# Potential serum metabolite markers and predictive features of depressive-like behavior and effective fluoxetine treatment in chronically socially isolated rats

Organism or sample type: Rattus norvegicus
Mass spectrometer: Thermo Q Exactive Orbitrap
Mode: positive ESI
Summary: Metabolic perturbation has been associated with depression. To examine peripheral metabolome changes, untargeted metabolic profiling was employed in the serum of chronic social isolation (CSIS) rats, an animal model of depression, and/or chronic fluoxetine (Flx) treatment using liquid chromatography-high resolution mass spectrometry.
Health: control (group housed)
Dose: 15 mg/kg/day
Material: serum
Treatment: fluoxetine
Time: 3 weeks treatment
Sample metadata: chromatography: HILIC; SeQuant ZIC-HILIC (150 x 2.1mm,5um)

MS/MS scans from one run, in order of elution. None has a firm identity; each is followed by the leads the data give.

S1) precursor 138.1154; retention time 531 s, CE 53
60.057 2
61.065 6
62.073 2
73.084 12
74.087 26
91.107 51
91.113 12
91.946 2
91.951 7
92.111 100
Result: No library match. No formula scored well. Precursor loses CH2O2 to 92.111.

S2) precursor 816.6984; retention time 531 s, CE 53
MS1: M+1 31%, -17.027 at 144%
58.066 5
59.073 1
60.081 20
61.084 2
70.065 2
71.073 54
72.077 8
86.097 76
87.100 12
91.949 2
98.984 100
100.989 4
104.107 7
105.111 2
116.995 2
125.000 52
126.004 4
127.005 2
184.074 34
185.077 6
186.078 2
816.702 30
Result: Likely the lipid SM 42:1;O2 (C47H95N2O6P, [M+H]+). The selected precursor is its M+1 isotope peak.

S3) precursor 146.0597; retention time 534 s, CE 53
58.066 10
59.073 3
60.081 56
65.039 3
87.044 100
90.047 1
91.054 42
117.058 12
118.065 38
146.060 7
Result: Main product ions: 118.065 C8H8N+, 91.054 C7H7+. Composition C9H8NO+; not identified further. Possibly formed in the source. The spectrum may be mixed.

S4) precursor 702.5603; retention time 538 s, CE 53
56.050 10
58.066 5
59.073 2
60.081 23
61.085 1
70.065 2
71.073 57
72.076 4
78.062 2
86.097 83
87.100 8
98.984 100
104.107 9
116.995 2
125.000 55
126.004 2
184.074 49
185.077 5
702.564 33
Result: Likely the lipid SM 34:2;O2 (C39H77N2O6P, [M+H]+). The selected precursor is its M+1 isotope peak.

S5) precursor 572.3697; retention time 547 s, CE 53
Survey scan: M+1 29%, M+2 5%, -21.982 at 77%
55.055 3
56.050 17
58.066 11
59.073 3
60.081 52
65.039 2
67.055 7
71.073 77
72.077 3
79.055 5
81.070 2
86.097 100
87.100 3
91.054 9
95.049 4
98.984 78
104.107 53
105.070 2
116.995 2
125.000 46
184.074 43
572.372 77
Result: Likely the lipid LPC 20:1 (C28H56NO7P, [M+Na]+). Another ion of the same compound would help confirm this.

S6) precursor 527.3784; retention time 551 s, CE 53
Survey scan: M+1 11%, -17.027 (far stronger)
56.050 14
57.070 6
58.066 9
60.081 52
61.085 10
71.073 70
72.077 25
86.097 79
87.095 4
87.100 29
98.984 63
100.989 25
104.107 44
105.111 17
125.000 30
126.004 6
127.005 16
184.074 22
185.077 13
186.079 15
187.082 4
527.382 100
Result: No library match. No formula scored well.

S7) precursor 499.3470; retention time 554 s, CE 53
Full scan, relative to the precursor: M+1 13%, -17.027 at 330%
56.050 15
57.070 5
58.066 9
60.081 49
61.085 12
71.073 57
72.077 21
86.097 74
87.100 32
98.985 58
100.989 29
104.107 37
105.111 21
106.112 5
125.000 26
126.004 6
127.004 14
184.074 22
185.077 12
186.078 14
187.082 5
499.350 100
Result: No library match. No formula scored well.

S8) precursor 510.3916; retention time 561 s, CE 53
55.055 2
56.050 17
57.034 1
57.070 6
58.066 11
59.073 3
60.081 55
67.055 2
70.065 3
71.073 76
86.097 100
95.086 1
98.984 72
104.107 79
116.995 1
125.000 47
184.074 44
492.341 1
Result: Ion C26H57NO6P+, likely [M+H]+ of C26H56NO6P; structure open. The spectrum may be mixed.

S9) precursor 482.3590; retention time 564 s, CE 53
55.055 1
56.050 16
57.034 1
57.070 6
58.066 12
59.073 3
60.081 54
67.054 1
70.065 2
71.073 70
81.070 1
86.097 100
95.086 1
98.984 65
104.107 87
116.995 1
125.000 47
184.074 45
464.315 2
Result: Main product ions: 104.107 C5H14NO+, 86.097 C5H12N+. Ion C24H53NO6P+, likely [M+H]+ of C24H52NO6P; structure open. The spectrum may be mixed.

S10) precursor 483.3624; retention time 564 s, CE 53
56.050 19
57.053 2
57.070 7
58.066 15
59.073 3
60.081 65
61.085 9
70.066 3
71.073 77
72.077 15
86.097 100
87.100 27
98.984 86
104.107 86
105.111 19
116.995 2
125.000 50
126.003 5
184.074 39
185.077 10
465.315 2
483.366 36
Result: Tentatively CCCCC(CCCC)CCCCCCOCC(COP(=O)([O-])OCC[N+](C)(C)C)OC or a related isomer (C24H52NO6P, [M+H]+). The selected precursor is its M+1 isotope peak. The spectrum may be mixed.

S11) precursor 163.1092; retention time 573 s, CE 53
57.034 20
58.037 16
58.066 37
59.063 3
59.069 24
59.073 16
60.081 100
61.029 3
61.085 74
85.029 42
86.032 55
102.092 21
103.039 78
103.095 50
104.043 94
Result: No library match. No formula scored well. The spectrum may be mixed.

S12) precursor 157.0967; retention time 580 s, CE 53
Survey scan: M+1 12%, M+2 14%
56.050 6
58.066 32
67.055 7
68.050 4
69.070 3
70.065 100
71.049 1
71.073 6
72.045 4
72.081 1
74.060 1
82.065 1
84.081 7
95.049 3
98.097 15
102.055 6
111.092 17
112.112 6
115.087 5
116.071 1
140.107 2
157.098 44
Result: Ion C7H13N2O2+, likely [M+H]+ of C7H12N2O2; structure open.
Possible structures for C7H12N2O2 [M+H]+ (probability): 0.17 4-Homoectoine, CC1=NCCCC(C(=O)O)N1; 0.83 not listed

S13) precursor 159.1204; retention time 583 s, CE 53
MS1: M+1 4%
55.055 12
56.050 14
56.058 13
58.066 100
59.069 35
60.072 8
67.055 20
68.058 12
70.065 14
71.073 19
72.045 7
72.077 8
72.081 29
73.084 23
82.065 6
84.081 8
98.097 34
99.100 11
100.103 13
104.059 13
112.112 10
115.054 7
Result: Composition C8H16NO2+; not identified further. The selected precursor is its M+1 isotope peak.

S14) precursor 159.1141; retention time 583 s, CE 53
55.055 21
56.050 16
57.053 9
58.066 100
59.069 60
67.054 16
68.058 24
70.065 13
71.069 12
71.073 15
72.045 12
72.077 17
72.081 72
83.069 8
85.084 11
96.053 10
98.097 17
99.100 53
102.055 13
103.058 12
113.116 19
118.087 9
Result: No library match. No formula scored well. The spectrum may be mixed.

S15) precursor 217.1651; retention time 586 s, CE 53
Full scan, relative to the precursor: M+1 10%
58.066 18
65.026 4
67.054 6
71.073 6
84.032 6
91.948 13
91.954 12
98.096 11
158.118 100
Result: Assigned ions: 158.118 C8H16NO2+, 98.096 C6H12N+, 67.054 C5H7+, 58.066 C3H8N+. Best ion formula, uncertain: C9H21N4O2+.
Possible structures for C9H20N4O2 [M+H]+ (probability): 0.09 COC(=O)C(CCCN=C(N)N)N(C)C; 0.04 6-(diaminomethylideneamino)-2-(dimethylamino)hexanoic acid, CN(C)C(CCCCN=C(N)N)C(=O)O; 0.87 not listed
